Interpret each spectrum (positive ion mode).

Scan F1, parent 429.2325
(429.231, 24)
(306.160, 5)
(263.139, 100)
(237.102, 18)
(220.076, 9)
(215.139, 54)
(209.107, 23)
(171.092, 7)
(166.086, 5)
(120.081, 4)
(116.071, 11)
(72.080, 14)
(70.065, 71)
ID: Small ions: 171.092 C11H11N2+, 166.086 C9H12NO2+, 116.071 C5H10NO2+. Retention time: 5.5 min.

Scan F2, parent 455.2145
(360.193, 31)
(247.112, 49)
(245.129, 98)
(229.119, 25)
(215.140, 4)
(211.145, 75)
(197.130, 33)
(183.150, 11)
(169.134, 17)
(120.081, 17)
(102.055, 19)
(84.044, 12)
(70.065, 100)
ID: Small ions: 120.081 C8H10N+, 102.055 C4H8NO2+, 84.044 C4H6NO+. Retention time: 3.9 min.

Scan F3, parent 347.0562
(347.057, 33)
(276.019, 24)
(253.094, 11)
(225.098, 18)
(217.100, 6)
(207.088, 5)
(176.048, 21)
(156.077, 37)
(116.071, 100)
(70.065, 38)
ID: Small ions: 116.071 C5H10NO2+, 70.065 C4H8N+. Retention time: 5.3 min.

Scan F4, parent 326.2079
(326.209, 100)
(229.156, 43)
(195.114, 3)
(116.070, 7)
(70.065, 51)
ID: [M+H]+ of C16H27N3O4; a weak lead is Pro-Pro-Ile, CCC(C)C(NC(=O)C1CCCN1C(=O)C1CCCN1)C(=O)O or something close to it. Class: Polypeptides. Estimated probability 0.52. Retention time: 4.5 min.
Peak assignments: 70.065 C4H8N+; 116.070 C5H10NO2+; 195.114 C10H15N2O2+ (loss of C6H13NO2); 326.209 precursor
Candidates for C16H27N3O4 [M+H]+, with the chance of each: Pro-Pro-Ile, CCC(C)C(NC(=O)C1CCCN1C(=O)C1CCCN1)C(=O)O: 10%; Pro-Pro-Leu, CC(C)CC(NC(=O)C1CCCN1C(=O)C1CCCN1)C(=O)O: 8%; other: 82%

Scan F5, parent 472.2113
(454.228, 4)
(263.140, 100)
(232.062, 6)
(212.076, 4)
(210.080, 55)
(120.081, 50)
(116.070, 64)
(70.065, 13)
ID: Small ions: 120.081 C8H10N+, 116.070 C5H10NO2+, 70.065 C4H8N+. Retention time: 1.3 min.

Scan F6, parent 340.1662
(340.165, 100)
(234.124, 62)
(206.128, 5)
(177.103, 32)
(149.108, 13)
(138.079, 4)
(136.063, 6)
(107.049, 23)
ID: Ranked ion formulas (unconfirmed): C19H22N3O3+ (score 0.61, explains 92%). Top candidate: [M+H]+ of C19H21N3O3. If C19H22N3O3+: fragment formulas: 234.124 C12H16N3O2+, 206.128 C11H16N3O+, 177.103 C10H13N2O+, 149.108 C9H13N2+, 107.049 C7H7O+. Retention time: 5.8 min.

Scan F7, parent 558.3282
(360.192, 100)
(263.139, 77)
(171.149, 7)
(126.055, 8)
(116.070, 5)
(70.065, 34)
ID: [M+H]+ of C29H43N5O6; probably CC(C)C(N)C(=O)NC(C(=O)N1CCCC1C(=O)N1CCCC1C(=O)NC(Cc1ccccc1)C(=O)O)C(C)C or a near isomer. Class: Polypeptides. Estimated probability 0.78. Retention time: 6.0 min.
Peak assignments: 70.065 C4H8N+; 116.070 C5H10NO2+; 126.055 C6H8NO2+; 171.149 C9H19N2O+; 263.139 C14H19N2O3+; 360.192 C19H26N3O4+ (loss of C10H18N2O2)
Candidates for C29H43N5O6 [M+H]+, with the chance of each: CC(C)C(N)C(=O)NC(C(=O)N1CCCC1C(=O)N1CCCC1C(=O)NC(Cc1ccccc1)C(=O)O)C(C)C: 78%; other: 22%

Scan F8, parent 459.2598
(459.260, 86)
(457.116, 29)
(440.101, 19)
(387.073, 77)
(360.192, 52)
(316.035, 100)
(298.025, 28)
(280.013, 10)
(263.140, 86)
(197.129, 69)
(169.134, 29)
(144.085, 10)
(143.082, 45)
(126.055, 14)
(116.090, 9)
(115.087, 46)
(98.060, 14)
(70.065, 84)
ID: Likely formula C24H34N4O5 ([M+H]+, ion C24H35N4O5+). Class: Polypeptides. Estimated probability 0.99. Retention time: 2.1 min.
Peak assignments: 70.065 C4H8N+; 98.060 C5H8NO+; 115.087 C5H11N2O+; 126.055 C6H8NO2+; 143.082 C6H11N2O2+; 169.134 C9H17N2O+; 197.129 C10H17N2O2+; 263.140 C14H19N2O3+ (loss of C10H16N2O2); 360.192 C19H26N3O4+ (loss of C5H9NO); 459.260 precursor
Candidates for C24H34N4O5 [M+H]+, with the chance of each: CC(C)C(N)C(=O)N1CCCC1C(=O)N1CCCC1C(=O)NC(Cc1ccccc1)C(=O)O (in silico): 19%; other: 81%

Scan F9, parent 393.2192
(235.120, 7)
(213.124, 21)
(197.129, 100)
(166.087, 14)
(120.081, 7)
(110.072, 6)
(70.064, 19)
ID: Small ions: 166.087 C9H12NO2+, 120.081 C8H10N+, 110.072 C5H8N3+. Retention time: 1.6 min.

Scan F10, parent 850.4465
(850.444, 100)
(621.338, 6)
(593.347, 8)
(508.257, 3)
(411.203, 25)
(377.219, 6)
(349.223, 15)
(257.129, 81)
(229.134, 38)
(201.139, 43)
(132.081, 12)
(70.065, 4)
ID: Best ion formula, uncertain: C42H60N9O10+. Estimated probability 0.59. Retention time: 5.7 min.
Peak assignments: 70.065 C4H8N+; 132.081 C9H10N+; 201.139 C13H17N2+; 229.134 C14H17N2O+; 257.129 C15H17N2O2+; 411.203 C22H27N4O4+; 850.444 precursor

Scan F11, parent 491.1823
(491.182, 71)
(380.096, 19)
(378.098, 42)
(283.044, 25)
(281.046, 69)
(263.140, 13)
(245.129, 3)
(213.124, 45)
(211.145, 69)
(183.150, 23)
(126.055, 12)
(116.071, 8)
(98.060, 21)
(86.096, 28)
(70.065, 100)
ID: Small ions: 126.055 C6H8NO2+, 116.071 C5H10NO2+, 98.060 C5H8NO+, 86.096 C5H12N+, 70.065 C4H8N+. Retention time: 4.9 min.

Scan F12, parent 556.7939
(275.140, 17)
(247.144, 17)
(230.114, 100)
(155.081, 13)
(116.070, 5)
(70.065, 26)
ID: Small ions: 155.081 C7H11N2O2+, 70.065 C4H8N+. Retention time: 6.5 min.

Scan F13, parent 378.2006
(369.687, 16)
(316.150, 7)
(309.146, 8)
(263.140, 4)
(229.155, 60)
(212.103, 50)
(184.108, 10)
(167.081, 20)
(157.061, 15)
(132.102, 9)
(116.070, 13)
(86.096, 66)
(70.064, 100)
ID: Small ions: 167.081 C8H11N2O2+, 157.061 C6H9N2O3+, 132.102 C6H14NO2+, 116.070 C5H10NO2+, 86.096 C5H12N+. Retention time: 5.0 min.

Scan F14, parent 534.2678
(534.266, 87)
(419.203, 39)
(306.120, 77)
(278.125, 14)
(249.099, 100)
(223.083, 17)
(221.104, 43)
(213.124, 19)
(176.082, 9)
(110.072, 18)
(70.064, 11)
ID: Likely formula C24H35N7O7 ([M+H]+, ion C24H36N7O7+). Class: Polypeptides. Estimated probability 0.80. Retention time: 3.8 min.
Peak assignments: 70.064 C4H8N+; 110.072 C5H8N3+; 176.082 C9H10N3O+; 213.124 C10H17N2O3+; 221.104 C10H13N4O2+; 223.083 C9H11N4O3+; 249.099 C11H13N4O3+; 278.125 C12H16N5O3+; 306.120 C13H16N5O4+; 419.203 C19H27N6O5+ (loss of C5H9NO2); 534.266 precursor
Candidates for C24H35N7O7 [M+H]+, with the chance of each: CC(C)CC(NC(=O)CNC(=O)C(Cc1cnc[nH]1)NC(=O)C1CCC(=O)N1)C(=O)N1CCCC1C(=O)O (in silico): 8%; CCC(C)C(NC(=O)CNC(=O)C(Cc1cnc[nH]1)NC(=O)C1CCC(=O)N1)C(=O)N1CCCC1C(=O)O (in silico): 5%; other: 87%

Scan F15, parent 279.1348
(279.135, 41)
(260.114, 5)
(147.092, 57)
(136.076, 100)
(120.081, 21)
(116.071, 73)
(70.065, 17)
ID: [M+H]+ of C14H18N2O4; probably tyrosyl-proline, NC(Cc1ccc(O)cc1)C(=O)N1CCCC1C(=O)O or a near isomer. Class: Carboxylic acids and derivatives. Estimated probability 0.75. Retention time: 1.4 min.
Peak assignments: 70.065 C4H8N+; 116.071 C5H10NO2+ (loss of C9H9NO2); 120.081 C8H10N+ (loss of C6H9NO4); 136.076 C8H10NO+ (loss of C6H9NO3); 147.092 C9H11N2+ (loss of C5H8O4); 279.135 precursor
Candidates for C14H18N2O4 [M+H]+, with the chance of each: tyrosyl-proline, NC(Cc1ccc(O)cc1)C(=O)N1CCCC1C(=O)O: 75%; other: 25%

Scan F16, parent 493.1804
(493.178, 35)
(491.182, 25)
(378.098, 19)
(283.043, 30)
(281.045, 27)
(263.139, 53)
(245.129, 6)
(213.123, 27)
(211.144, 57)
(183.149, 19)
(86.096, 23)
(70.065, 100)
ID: Small ions: 86.096 C5H12N+, 70.065 C4H8N+. Retention time: 4.5 min.

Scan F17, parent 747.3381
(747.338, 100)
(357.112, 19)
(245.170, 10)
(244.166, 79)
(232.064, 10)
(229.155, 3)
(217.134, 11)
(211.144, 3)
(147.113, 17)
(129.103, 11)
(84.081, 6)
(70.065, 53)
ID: Small ions: 129.103 C6H13N2O+, 84.081 C5H10N+, 70.065 C4H8N+. Retention time: 5.7 min.

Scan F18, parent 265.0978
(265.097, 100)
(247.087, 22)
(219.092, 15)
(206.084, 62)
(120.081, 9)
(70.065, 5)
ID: Best ion formula, uncertain: C16H13N2O2+. Estimated probability 0.54. Retention time: 5.2 min.
Peak assignments: 206.084 C14H10N2+•; 219.092 C15H11N2+ (loss of CH2O2); 247.087 C16H11N2O+ (loss of H2O); 265.097 precursor
Candidates for C16H12N2O2 [M+H]+, with the chance of each: Perlolyrine, OCc1ccc(-c2nccc3c2[nH]c2ccccc23)o1: 39%; other: 61%

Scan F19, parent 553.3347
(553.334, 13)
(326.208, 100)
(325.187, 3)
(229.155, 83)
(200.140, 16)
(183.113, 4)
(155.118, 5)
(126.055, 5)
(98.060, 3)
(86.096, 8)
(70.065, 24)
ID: [M+H]+ of C26H44N6O7; a weak lead is CCC(C)C(NC(=O)C(N)CC(N)=O)C(=O)N1CCCC1C(=O)N1CCCC1C(=O)NC(CC(C)C)C(=O)O or something close to it. Class: Polypeptides. Estimated probability 0.53. Retention time: 5.0 min.
Peak assignments: 70.065 C4H8N+; 86.096 C5H12N+; 126.055 C6H8NO2+; 155.118 C8H15N2O+; 183.113 C9H15N2O2+; 200.140 C9H18N3O2+; 229.155 C11H21N2O3+; 326.208 C16H28N3O4+; 553.334 precursor
Candidates for C26H44N6O7 [M+H]+, with the chance of each: CCC(C)C(NC(=O)C(N)CC(N)=O)C(=O)N1CCCC1C(=O)N1CCCC1C(=O)NC(CC(C)C)C(=O)O: 30%; CCC(C)C(NC(=O)C1CCCN1C(=O)C1CCCN1C(=O)C(NC(=O)C(N)CC(N)=O)C(C)CC)C(=O)O (in silico): 10%; other: 60%

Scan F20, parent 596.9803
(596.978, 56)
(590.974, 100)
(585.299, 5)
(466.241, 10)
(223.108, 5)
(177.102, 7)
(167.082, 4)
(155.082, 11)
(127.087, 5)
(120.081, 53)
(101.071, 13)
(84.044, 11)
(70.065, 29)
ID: Small ions: 155.082 C7H11N2O2+, 127.087 C6H11N2O+, 120.081 C8H10N+, 101.071 C4H9N2O+, 84.044 C4H6NO+, 70.065 C4H8N+. Retention time: 6.1 min.

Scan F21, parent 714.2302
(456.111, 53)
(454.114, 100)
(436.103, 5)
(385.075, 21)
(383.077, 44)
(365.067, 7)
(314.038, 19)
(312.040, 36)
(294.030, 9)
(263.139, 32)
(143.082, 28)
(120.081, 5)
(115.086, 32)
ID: Small ions: 143.082 C6H11N2O2+, 120.081 C8H10N+, 115.086 C5H11N2O+. Retention time: 2.0 min.

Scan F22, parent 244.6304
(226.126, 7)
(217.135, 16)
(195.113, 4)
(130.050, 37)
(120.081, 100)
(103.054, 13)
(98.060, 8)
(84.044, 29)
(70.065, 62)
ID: Unassigned. Retention time: 1.2 min.

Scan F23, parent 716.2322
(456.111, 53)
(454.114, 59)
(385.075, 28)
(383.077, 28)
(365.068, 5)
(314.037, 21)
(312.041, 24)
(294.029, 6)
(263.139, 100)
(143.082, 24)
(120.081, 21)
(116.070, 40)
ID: Small ions: 143.082 C6H11N2O2+, 120.081 C8H10N+, 116.070 C5H10NO2+. Retention time: 2.1 min.

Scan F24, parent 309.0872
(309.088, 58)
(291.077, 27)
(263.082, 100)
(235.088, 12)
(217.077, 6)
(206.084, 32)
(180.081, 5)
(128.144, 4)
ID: Likely Flazin, O=C(O)c1cc2c([nH]c3ccccc32)c(-c2ccc(CO)o2)n1 (C17H12N2O4, [M+H]+). Class: Harmala alkaloids. Estimated probability 0.78. Retention time: 6.6 min.
Peak assignments: 180.081 C13H10N+ (loss of C4H3NO4); 206.084 C14H10N2+•; 263.082 C16H11N2O2+ (loss of CH2O2); 291.077 C17H11N2O3+ (loss of H2O); 309.088 precursor
Candidates for C17H12N2O4 [M+H]+, with the chance of each: Flazin, O=C(O)c1cc2c([nH]c3ccccc32)c(-c2ccc(CO)o2)n1: 78%; other: 22%

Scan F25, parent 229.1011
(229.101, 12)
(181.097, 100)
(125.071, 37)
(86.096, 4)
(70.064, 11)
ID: [M+H]+ of C10H16N2O2S; a weak lead is cyclo(methionylpropyl), CSCCC1NC(=O)C2CCCN2C1=O or something close to it. Estimated probability 0.59. Retention time: 2.4 min.
Peak assignments: 70.064 C4H8N+ (loss of C6H9NO2S); 86.096 C5H12N+ (loss of C5H5NO2S); 125.071 C6H9N2O+ (loss of C4H8OS); 181.097 C9H13N2O2+ (loss of CH4S); 229.101 precursor
Candidates for C10H16N2O2S [M+H]+, with the chance of each: cyclo(methionylpropyl), CSCCC1NC(=O)C2CCCN2C1=O: 59%; other: 41%

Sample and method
Species: Burkholderia thailandensis
MS platform: impact II
Preparation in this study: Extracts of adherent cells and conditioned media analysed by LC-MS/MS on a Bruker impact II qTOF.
Material: bacterial culture extract
Strain: E264
Dataset: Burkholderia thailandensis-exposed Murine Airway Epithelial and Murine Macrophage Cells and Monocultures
